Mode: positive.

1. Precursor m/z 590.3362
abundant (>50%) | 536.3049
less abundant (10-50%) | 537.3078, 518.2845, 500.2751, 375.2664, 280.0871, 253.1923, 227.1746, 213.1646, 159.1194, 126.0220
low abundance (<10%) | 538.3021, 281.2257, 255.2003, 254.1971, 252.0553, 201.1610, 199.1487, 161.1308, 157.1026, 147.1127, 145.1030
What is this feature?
Losses from the precursor: 3 H2O to 536.3049. C29H52NO9S+; most likely C29H51NO9S as [M+H]+. No structure assigned. Retention 4.4 min.

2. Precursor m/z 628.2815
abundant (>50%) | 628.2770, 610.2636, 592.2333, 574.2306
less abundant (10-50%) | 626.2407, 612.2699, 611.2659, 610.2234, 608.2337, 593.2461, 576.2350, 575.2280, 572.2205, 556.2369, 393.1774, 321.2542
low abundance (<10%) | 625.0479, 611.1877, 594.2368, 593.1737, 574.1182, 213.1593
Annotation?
Losses from the precursor: H2O + NH3 to 593.2461, C4H8 to 572.2205. No formula scored well. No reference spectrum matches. Retention 4.4 min.

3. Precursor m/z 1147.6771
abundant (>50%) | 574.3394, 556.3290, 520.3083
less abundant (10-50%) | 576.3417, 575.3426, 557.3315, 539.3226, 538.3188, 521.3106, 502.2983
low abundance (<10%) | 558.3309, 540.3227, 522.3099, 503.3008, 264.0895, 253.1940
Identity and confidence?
The ion is C58H103N2O16S2+. Some main peaks are unassigned, so the spectrum may be mixed. Retention 4.5 min.

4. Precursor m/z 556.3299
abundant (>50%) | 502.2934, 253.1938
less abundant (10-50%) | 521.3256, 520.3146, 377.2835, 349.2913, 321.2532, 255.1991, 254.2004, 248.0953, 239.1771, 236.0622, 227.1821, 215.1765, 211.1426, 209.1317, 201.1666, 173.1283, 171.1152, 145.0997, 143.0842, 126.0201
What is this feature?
Likely CC(CCC(O)C(C)C(=O)NCCS(=O)(=O)O)C1CCC2C3C(O)CC4CC(O)CCC4(C)C3CC(O)C12C or a close isomer (C29H51NO8S, [M+H-H2O]+). Retention 4.5 min.
Candidates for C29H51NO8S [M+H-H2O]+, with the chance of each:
CC(CCC(O)C(C)C(=O)NCCS(=O)(=O)O)C1CCC2C3C(O)CC4CC(O)CCC4(C)C3CC(O)C12C, p=0.21
not listed, p=0.79

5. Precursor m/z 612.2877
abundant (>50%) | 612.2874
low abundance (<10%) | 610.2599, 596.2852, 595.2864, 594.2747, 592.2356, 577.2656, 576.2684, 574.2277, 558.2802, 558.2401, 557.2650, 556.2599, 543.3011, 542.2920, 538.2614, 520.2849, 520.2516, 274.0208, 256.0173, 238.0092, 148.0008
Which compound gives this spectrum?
Losses from the precursor: H2O to 594.2747, 2 H2O to 576.2684. Tentative formulas, best first: C34H41F3N3O2S+ (score 0.50, explains 89%). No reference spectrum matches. Retention 4.5 min.

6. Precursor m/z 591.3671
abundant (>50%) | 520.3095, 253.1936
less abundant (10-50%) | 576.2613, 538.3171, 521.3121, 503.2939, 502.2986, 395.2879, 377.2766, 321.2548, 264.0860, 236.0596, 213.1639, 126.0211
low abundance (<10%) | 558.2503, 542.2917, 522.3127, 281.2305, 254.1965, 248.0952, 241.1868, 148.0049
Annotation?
[M+NH4]+ of C29H51NO8S; best candidate, uncertain: CC(CCC(O)C(C)C(=O)NCCS(=O)(=O)O)C1CCC2C3C(O)CC4CC(O)CCC4(C)C3CC(O)C12C. Retention 4.5 min.
Candidates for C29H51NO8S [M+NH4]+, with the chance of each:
CC(CCC(O)C(C)C(=O)NCCS(=O)(=O)O)C1CCC2C3C(O)CC4CC(O)CCC4(C)C3CC(O)C12C, p=0.57
not listed, p=0.43

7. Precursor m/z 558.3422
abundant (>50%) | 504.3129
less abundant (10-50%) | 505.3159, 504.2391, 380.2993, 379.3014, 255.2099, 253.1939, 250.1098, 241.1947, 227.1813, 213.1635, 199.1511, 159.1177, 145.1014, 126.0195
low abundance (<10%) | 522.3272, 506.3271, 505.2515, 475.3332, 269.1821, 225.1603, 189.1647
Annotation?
Losses from the precursor: 3 H2O to 504.3129. Tentatively CC(CCCC(C)C1CCC2C3C(O)CC4CC(O)CCC4(C)C3CC(O)C12C)C(=O)NCCS(=O)(=O)O or a related isomer (C29H51NO7S, [M+H]+). Likely class: Steroids and steroid derivatives. Retention 4.9 min.
Candidates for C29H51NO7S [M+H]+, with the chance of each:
CC(CCCC(C)C1CCC2C3C(O)CC4CC(O)CCC4(C)C3CC(O)C12C)C(=O)NCCS(=O)(=O)O, p=0.40
CC(CCCC(C)C1CCC2C3C(O)CC4CC(O)CC(O)C4(C)C3CCC12C)C(=O)NCCS(=O)(=O)O, p=0.06
not listed, p=0.54

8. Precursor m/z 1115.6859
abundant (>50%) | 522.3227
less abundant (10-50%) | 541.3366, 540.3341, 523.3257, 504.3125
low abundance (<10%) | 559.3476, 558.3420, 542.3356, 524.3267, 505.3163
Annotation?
The ion is C58H103N2O14S2+. Some main peaks are unassigned, so the spectrum may be mixed. Retention 5.0 min.

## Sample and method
Source given for the study: animalia
MS platform: maXis
Preparation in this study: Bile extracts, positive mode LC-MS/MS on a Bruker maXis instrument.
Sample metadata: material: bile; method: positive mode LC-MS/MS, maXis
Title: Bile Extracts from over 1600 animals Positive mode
Keywords: Bile Acids, Animals, Bile Salts
Accession: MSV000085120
